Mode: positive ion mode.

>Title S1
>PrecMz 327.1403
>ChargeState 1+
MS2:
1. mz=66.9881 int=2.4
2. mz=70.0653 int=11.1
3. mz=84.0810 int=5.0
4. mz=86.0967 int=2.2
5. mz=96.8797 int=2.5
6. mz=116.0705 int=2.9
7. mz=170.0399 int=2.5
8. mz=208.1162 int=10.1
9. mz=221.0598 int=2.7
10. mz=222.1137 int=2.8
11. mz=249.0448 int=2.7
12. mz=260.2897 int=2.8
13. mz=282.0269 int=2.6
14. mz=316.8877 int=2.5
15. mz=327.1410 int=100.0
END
Small ions: 116.0705 C5H10NO2+, 86.0967 C5H12N+, 84.0810 C5H10N+, 70.0653 C4H8N+. Often a marker: 86.0967 (leucine or isoleucine immonium), 84.0810 (lysine or pipecolate immonium), 70.0653 (proline immonium); isomers are possible. Eluted at 2.0 min.

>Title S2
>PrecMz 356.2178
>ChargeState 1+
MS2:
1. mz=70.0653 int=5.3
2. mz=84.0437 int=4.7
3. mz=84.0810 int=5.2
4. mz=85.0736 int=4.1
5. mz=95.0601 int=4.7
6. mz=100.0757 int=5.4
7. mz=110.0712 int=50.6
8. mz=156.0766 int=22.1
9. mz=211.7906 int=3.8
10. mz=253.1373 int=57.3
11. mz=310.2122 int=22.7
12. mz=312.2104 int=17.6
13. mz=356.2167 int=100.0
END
C17H30N3O5+; most likely C17H29N3O5 as [M+H]+. No structure assigned. Likely class: Carboxylic acids and derivatives. This scan alone may not settle the call. Estimated probability 0.79. Eluted at 2.0 min.
Assigned peaks: m/z 356.2167 precursor; m/z 310.2122 C16H28N3O3+ (CH2O2 lost); m/z 156.0766 C6H10N3O2+; m/z 110.0712 C5H8N3+; m/z 100.0757 C5H10NO+; m/z 95.0601 C5H7N2+; m/z 84.0810 C5H10N+; m/z 84.0437 C4H6NO+; m/z 70.0653 C4H8N+

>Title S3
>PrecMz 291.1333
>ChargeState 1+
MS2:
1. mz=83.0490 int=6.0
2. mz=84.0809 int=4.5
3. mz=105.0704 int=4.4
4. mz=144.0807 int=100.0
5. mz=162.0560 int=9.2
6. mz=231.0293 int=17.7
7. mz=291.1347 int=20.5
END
Small ions: 144.0807 C10H10N+, 83.0490 C5H7O+. Tentative formulas, best first: C15H19N2O4+ (70% of fragment height). Eluted at 2.0 min.

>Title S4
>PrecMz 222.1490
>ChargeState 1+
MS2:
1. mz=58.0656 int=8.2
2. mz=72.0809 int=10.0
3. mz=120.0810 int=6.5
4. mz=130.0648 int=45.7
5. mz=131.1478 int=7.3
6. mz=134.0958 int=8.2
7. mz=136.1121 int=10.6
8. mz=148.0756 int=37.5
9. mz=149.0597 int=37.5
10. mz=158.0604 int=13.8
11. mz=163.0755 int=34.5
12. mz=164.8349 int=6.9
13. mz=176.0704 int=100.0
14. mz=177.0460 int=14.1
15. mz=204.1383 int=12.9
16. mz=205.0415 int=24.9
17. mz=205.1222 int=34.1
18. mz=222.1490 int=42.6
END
Tentative composition C13H20NO2+. Eluted at 2.0 min.

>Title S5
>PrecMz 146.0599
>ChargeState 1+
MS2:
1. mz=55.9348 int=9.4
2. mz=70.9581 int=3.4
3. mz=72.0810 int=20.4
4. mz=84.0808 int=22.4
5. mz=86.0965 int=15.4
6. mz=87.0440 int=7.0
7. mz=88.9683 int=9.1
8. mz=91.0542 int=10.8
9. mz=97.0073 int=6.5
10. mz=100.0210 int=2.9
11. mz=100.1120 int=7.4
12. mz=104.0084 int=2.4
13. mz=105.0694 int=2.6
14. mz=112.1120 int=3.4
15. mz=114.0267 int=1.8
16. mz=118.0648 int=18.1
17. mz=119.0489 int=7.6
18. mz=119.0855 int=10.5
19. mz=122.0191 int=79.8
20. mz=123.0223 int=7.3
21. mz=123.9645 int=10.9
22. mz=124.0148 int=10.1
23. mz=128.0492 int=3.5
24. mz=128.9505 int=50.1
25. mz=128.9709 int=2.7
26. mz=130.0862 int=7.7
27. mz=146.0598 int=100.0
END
Ion formula C9H8NO+; adduct and structure open. This scan alone may not settle the call. Some main peaks are unassigned, so the spectrum may be mixed. Eluted at 2.1 min.

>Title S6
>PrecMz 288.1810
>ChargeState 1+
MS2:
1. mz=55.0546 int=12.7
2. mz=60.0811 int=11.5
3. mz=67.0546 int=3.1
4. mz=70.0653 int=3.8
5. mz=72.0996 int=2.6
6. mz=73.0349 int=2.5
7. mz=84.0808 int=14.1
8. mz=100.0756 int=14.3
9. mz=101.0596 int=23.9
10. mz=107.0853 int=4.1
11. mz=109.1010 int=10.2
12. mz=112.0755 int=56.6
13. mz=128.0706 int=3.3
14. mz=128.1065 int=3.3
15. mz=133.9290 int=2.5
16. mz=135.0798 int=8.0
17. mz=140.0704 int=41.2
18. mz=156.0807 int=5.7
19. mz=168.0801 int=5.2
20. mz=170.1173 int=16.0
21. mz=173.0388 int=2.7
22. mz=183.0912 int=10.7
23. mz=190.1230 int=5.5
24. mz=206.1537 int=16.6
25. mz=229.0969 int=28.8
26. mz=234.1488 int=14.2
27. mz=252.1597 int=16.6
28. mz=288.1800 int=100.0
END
C14H26NO5+; most likely C14H25NO5 as [M+H]+. No structure assigned. This scan alone may not settle the call. Estimated probability 0.76. Eluted at 2.1 min.
Assigned peaks: m/z 288.1800 precursor; m/z 252.1597 C14H22NO3+ (2 H2O lost); m/z 234.1488 C14H20NO2+ (3 H2O lost); m/z 206.1537 C13H20NO+ (CH6O4 lost); m/z 190.1230 C12H16NO+ (C2H10O4 lost); m/z 170.1173 C9H16NO2+; m/z 156.0807 C11H10N+; m/z 140.0704 C7H10NO2+; m/z 135.0798 C9H11O+; m/z 128.1065 C7H14NO+; m/z 128.0706 C6H10NO2+; m/z 112.0755 C6H10NO+; m/z 109.1010 C8H13+; m/z 107.0853 C8H11+; m/z 101.0596 C5H9O2+; m/z 100.0756 C5H10NO+; m/z 84.0808 C5H10N+; m/z 70.0653 C4H8N+; m/z 67.0546 C5H7+; m/z 60.0811 C3H10N+; m/z 55.0546 C4H7+

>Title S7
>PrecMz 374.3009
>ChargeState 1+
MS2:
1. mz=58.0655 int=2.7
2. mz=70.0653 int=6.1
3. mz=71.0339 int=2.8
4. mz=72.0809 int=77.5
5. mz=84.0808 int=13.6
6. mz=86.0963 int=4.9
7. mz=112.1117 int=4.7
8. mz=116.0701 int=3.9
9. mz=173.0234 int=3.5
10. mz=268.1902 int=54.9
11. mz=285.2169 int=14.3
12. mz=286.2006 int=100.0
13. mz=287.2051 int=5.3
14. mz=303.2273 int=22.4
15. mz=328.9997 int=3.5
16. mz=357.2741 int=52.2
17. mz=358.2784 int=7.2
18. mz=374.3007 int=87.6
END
C19H40N3O4+; most likely C19H39N3O4 as [M+H]+. No structure assigned. Estimated probability 0.80. Eluted at 2.1 min.
Possible structures for C19H39N3O4 [M+H]+ (probability): NCCCCNCCCNC(=O)CCCCCCCC(=O)OCCCO (in silico), p=9%; NCCCCNCCCNC(=O)CC(O)CCCCCCCCC(=O)O (in silico), p=4%; none of these, p=87%
Assigned peaks: m/z 374.3007 precursor; m/z 357.2741 C19H37N2O4+ (NH3 lost); m/z 303.2273 C15H31N2O4+ (C4H9N lost); m/z 286.2006 C15H28NO4+ (C4H12N2 lost); m/z 285.2169 C15H29N2O3+ (C4H11NO lost); m/z 112.1117 C7H14N+; m/z 86.0963 C5H12N+; m/z 84.0808 C5H10N+; m/z 72.0809 C4H10N+; m/z 70.0653 C4H8N+

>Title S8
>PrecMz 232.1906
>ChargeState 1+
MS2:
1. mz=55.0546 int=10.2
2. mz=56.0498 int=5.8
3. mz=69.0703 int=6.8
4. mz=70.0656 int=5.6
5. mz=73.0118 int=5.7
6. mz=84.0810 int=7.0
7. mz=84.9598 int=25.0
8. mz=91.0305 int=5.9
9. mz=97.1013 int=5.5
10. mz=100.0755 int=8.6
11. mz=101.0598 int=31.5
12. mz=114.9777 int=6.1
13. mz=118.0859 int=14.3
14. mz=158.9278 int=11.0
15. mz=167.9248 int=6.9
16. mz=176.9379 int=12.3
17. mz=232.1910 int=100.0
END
Tentative composition C12H26NO3+. Estimated probability 0.58. Eluted at 2.1 min.
Assigned peaks: m/z 232.1910 precursor; m/z 118.0859 C5H12NO2+; m/z 101.0598 C5H9O2+; m/z 100.0755 C5H10NO+; m/z 97.1013 C7H13+; m/z 84.0810 C5H10N+; m/z 70.0656 C4H8N+; m/z 69.0703 C5H9+; m/z 56.0498 C3H6N+; m/z 55.0546 C4H7+

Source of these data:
Source: Mus musculus
Instrument: Q Exactive
Strain: C57BL/6N
Extract: methanol-water (1:1)
Sleep: sleep deprivation
Latitude and longitude as deposited: 42.06 N, 87.67 W
Treatment: BBS (control)
Material: stool
Method: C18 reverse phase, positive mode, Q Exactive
Time: surgery
Dataset: ONR Primary - Stool
Accession: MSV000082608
